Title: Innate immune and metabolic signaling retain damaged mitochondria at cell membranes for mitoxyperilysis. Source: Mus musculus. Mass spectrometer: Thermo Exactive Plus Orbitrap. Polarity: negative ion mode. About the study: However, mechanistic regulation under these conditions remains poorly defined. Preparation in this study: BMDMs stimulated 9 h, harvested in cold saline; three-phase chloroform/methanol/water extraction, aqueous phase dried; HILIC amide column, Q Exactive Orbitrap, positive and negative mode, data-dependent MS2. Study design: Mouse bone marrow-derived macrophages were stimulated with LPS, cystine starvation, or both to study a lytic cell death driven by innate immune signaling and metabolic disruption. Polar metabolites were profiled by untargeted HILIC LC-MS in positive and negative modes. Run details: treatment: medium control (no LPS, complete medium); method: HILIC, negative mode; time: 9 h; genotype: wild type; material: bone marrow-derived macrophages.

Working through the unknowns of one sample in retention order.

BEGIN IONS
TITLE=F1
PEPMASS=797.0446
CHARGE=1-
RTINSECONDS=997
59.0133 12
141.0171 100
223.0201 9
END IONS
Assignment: Probably not a sample metabolite as such: salt cluster ion, C20H30O20Na9-. Estimated probability 0.82.

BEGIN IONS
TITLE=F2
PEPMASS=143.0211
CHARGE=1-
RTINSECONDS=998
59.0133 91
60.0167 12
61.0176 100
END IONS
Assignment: Best ion formula, uncertain: C3H3N4O3-. Estimated probability 0.58.

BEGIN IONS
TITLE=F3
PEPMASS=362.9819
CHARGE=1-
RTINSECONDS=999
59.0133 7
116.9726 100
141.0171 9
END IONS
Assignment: Probably not a sample metabolite as such: salt cluster ion, C8H12O8ClNa4-. Estimated probability 0.97.

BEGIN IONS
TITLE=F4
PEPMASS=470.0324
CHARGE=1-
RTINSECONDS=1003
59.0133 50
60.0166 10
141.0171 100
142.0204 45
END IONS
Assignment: Probably not a sample metabolite as such: magnesium adduct ion, MgC18H15O12Na-. Estimated probability 0.59.

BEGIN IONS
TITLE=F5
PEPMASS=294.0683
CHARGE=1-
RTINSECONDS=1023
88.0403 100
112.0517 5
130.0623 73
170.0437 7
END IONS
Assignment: Small ions: 88.0403 C3H6NO2-. Tentative formulas, best first: C16H9FN3O2- 0.18.

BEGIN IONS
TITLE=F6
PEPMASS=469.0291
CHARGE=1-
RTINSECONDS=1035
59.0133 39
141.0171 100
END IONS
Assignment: Probably not a sample metabolite as such: salt cluster ion, C12H18O12Na5-. Estimated probability 0.92.

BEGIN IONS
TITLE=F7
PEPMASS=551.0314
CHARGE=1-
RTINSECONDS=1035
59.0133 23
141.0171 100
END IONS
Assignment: Probably not a sample metabolite as such: salt cluster ion, C14H21O14Na6-. Estimated probability 0.94.

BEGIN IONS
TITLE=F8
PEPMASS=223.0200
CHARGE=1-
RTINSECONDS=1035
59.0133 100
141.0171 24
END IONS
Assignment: Probably not a sample metabolite as such: salt cluster ion, C6H9O6Na2-. Estimated probability 0.97.

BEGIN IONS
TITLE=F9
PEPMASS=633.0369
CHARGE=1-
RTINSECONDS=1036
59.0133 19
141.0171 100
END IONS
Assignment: Probably not a sample metabolite as such: salt cluster ion, C16H24O16Na7-. Estimated probability 0.83.

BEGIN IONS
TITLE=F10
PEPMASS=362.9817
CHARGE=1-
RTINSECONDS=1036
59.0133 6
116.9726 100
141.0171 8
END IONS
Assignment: Probably not a sample metabolite as such: salt cluster ion, C8H12O8ClNa4-. Estimated probability 0.97.

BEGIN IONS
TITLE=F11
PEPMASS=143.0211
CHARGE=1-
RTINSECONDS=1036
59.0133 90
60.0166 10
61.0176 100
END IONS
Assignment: Best ion formula, uncertain: C3H3N4O3-. Estimated probability 0.58.

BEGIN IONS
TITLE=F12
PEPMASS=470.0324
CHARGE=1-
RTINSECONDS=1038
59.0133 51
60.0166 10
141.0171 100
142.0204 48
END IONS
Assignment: Probably not a sample metabolite as such: magnesium adduct ion, MgC18H15O12Na-. Estimated probability 0.59.

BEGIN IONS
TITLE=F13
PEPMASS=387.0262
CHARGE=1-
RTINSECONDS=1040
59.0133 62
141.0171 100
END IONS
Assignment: Probably not a sample metabolite as such: salt cluster ion, C10H15O10Na4-. Estimated probability 0.95.

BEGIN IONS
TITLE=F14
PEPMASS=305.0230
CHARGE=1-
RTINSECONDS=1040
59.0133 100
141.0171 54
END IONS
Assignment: Probably not a sample metabolite as such: salt cluster ion, C8H12O8Na3-. Estimated probability 0.97.

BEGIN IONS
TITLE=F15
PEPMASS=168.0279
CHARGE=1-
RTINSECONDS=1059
100.0405 53 C4H6NO2- (loss of CHNaO2)
140.0331 16 C4H7NNaO3- (loss of CO)
142.0487 5
150.0176 2 C5H5NNaO3- (loss of H2O)
168.0280 100 C5H7NNaO4- (precursor)
END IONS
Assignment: Likely glutamic acid, NC(CCC(=O)O)C(=O)O (C5H9NO4, [M+Na-2H]-). Class: Carboxylic acids and derivatives. Another ion of the same compound would help confirm this. Estimated probability 0.89.

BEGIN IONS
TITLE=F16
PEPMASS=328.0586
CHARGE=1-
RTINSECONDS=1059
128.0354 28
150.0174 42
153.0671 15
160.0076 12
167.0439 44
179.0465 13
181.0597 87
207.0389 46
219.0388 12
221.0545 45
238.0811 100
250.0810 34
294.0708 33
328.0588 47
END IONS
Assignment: Precursor loses H2S to 294.0708. Small ions: 128.0354 C5H6NO3-.

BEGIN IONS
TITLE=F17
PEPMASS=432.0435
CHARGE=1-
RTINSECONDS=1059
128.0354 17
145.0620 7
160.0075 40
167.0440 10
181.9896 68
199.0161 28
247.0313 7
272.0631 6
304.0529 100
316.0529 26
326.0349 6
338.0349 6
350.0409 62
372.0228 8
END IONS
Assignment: Small ions: 145.0620 C5H9N2O3-, 128.0354 C5H6NO3-.

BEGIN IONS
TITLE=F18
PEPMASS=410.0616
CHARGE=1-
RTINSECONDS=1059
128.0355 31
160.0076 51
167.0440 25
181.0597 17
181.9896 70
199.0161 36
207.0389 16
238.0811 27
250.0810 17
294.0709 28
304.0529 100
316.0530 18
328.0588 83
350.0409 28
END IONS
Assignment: Precursor loses C2H4O2 to 350.0409. Small ions: 128.0355 C5H6NO3-.

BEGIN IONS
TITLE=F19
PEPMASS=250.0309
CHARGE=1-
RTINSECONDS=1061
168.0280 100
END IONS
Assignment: Probably not a sample metabolite as such: salt cluster ion, C7H10NO6Na2-. Estimated probability 0.97.

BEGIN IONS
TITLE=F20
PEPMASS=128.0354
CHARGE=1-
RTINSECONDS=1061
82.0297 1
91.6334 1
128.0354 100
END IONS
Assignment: Composition C5H6NO3-; not identified further. Another ion of the same compound would help confirm this.

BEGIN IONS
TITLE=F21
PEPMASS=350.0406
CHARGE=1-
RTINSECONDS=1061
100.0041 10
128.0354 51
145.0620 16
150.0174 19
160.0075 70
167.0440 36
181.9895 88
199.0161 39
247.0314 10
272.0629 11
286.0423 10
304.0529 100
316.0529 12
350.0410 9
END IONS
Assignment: Precursor loses H2S to 316.0529. Small ions: 145.0620 C5H9N2O3-, 128.0354 C5H6NO3-, 100.0041 C3H2NO3-.

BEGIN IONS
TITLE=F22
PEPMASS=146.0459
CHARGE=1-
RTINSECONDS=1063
102.0561 100 C4H8NO2- (loss of CO2)
128.0355 54 C5H6NO3- (loss of H2O)
146.0461 46 C5H8NO4- (precursor)
END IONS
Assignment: Likely glutamic acid, NC(CCC(=O)O)C(=O)O or a close isomer (C5H9NO4, [M-H]-). Class: Carboxylic acids and derivatives. Estimated probability 0.85.
Possible structures for C5H9NO4 [M-H]- (probability): glutamic acid, NC(CCC(=O)O)C(=O)O (0.48) | none of these (0.52)

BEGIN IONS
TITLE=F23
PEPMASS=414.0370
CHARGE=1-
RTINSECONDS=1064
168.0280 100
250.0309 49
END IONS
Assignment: Tentative formulas, best first: C16H11F3N3O5S- 0.10.

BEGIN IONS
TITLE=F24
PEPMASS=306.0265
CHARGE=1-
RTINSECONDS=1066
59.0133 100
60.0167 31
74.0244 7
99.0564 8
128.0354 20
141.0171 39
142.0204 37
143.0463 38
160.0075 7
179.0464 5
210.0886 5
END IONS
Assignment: Small ions: 143.0463 C5H7N2O3-, 99.0564 C4H7N2O-, 74.0244 C2H4NO2-.

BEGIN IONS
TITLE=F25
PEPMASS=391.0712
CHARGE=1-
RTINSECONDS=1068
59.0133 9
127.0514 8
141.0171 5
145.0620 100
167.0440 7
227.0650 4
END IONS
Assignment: Small ions: 145.0620 C5H9N2O3-, 127.0514 C5H7N2O2-.

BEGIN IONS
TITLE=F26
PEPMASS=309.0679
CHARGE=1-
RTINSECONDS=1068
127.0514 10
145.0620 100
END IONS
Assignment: Small ions: 127.0514 C5H7N2O2-. Tentative formulas, best first: C17H10FN2O3- 0.16.

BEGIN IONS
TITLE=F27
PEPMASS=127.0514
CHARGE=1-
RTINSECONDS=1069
59.0133 80 C2H3O2- (loss of C3H4N2)
67.0297 6 C3H3N2- (loss of C2H4O2)
82.0296 9 C4H4NO- (loss of CH3NO)
84.0453 15 C4H6NO- (loss of HNCO)
99.0563 7 C4H7N2O- (loss of CO)
109.0407 33 C5H5N2O- (loss of H2O)
127.0514 100 C5H7N2O2- (precursor)
END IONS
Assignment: Likely formula C5H8N2O2 ([M-H]-, ion C5H7N2O2-). Estimated probability 0.89.
Possible structures for C5H8N2O2 [M-H]- (probability): pyroglutamine, NC1CCC(=O)NC1=O (0.25) | Pyroglutamic acid amide, NC(=O)C1CCC(=O)N1 (0.16) | none of these (0.59)

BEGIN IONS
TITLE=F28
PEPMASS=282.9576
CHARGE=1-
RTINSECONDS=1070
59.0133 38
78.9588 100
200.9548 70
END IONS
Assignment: Likely inorganic or metal-containing ion. Estimated probability 0.80.

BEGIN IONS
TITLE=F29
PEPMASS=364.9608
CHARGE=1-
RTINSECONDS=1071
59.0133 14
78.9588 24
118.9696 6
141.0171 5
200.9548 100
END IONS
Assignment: Likely inorganic or metal-containing ion. Estimated probability 0.80.
